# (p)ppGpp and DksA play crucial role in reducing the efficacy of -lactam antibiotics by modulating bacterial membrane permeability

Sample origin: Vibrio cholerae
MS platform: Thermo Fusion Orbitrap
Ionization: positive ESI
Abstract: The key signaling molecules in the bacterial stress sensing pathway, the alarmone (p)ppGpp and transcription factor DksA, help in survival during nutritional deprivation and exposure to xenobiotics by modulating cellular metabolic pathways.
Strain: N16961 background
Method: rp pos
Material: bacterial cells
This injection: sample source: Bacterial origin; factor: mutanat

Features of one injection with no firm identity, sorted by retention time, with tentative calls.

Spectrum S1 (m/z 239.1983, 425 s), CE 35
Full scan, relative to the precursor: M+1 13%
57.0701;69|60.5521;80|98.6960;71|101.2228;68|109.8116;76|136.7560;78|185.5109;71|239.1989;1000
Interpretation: Reads as siloxane background ion. A better scan would help confirm this.

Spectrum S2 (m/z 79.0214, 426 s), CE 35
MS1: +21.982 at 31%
50.2320;40|50.7459;59|52.4010;47|61.0109;208 (C2H5S+ (loss of H2O))|62.0188;50|63.9981;1000|66.2947;43|79.0217;909 (C2H7OS+ precursor)
Interpretation: Dimethyl sulfoxide, C[S+](C)[O-]; C2H6OS, [M+H]+. No standard was run.
Structure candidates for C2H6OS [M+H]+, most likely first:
- Dimethyl sulfoxide, C[S+](C)[O-] 90%
- none of these 10%

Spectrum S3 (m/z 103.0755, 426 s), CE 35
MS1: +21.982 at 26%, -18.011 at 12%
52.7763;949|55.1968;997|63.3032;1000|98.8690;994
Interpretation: Best ion formula, uncertain: C5H11O2+. A better scan would help confirm this. Much of the strong signal is not assigned to this ion.

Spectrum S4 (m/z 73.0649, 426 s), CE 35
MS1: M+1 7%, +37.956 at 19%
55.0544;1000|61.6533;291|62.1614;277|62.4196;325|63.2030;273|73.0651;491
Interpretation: The ion is C4H9O+. A better scan would help confirm this.

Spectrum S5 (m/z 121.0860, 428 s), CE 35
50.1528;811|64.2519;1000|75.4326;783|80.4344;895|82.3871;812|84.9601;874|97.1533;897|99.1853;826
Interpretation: Best ion formula, uncertain: C5H13O3+. A better scan would help confirm this. Much of the strong signal is not assigned to this ion. The spectrum may be mixed.

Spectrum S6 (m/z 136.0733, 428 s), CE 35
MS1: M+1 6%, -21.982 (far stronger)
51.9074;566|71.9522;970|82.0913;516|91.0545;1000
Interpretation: The ion is C6H11NNaO+. Another ion of the same compound would help confirm this.

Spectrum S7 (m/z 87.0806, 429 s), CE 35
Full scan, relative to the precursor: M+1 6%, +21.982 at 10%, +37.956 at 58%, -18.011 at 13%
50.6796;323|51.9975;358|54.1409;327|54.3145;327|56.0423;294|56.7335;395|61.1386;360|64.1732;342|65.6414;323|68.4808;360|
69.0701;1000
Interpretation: C5H11O+; most likely C5H10O as [M+H]+. No structure assigned. Much of the strong signal is not assigned to this ion.

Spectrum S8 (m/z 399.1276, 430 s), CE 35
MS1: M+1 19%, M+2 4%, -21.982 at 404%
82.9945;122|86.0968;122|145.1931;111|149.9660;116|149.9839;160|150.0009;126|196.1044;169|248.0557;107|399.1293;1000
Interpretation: Best ion formula, uncertain: C17H20N4NaO6+. Another ion of the same compound would help confirm this.

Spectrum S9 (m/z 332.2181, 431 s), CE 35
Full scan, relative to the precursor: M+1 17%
66.9037;54|72.0812;1000 (C4H10N+)|74.0604;438 (C3H8NO+)|86.0967;215 (C5H12N+)|128.1073;274 (C7H14NO+)|132.1022;145 (C6H14NO2+)|173.1288;301 (C8H17N2O2+)|183.1131;77 (C9H15N2O2+)|187.1447;138 (C9H19N2O2+)|201.1241;385 (C9H17N2O3+)|
230.1501;74 (C10H20N3O3+)|233.1502;298 (C10H21N2O4+ (loss of C5H9NO))
Interpretation: C15H30N3O5+; most likely C15H29N3O5 as [M+H]+. No structure assigned. Class: Polypeptides.
Structure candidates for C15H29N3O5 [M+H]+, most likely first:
- Val-Thr-Leu, CC(C)CC(NC(=O)C(NC(=O)C(N)C(C)C)C(C)O)C(=O)O 16%
- Val-Thr-Ile, CCC(C)C(NC(=O)C(NC(=O)C(N)C(C)C)C(C)O)C(=O)O 6%
- none of these 78%

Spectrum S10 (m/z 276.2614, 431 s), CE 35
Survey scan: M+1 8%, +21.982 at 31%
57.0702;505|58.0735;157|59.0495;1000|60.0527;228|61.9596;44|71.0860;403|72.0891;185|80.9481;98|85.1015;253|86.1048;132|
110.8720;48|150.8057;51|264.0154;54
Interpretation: C16H35O3+; most likely C16H34O3 as [M+H]+. No structure assigned. The selected precursor is its M+1 isotope peak.

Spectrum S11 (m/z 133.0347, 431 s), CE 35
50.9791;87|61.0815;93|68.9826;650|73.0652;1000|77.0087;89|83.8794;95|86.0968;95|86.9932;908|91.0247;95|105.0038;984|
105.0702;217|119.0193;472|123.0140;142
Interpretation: Reads as magnesium adduct ion (MgC3H9O4+). The spectrum may be mixed.

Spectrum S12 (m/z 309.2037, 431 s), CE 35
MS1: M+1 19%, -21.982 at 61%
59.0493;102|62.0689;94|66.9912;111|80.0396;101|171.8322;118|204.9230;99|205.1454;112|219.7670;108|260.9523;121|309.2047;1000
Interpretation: The ion is C16H30NaO4+. Another ion of the same compound would help confirm this.

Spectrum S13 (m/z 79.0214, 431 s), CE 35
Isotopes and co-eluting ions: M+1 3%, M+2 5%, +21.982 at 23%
52.3805;40|54.9531;41|61.0110;203 (C2H5S+ (loss of H2O))|62.9899;44 (CH3OS+ (loss of CH4))|63.9981;1000|65.7857;42|66.9475;41|74.5191;42|79.0216;815 (C2H7OS+ precursor)
Interpretation: Dimethyl sulfoxide, C[S+](C)[O-]; C2H6OS, [M+H]+. No standard was run.
Structure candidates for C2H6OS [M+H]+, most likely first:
- Dimethyl sulfoxide, C[S+](C)[O-] 91%
- none of these 9%

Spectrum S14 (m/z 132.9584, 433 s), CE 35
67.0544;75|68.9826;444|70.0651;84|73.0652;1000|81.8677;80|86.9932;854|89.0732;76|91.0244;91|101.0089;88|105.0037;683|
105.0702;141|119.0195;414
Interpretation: No confident formula. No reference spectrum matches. The spectrum may be mixed.

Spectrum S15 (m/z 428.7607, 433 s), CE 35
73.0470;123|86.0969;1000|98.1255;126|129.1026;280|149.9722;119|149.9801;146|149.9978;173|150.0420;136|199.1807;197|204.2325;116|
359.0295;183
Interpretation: Reads as multiply charged ion. Another ion of the same compound would help confirm this.
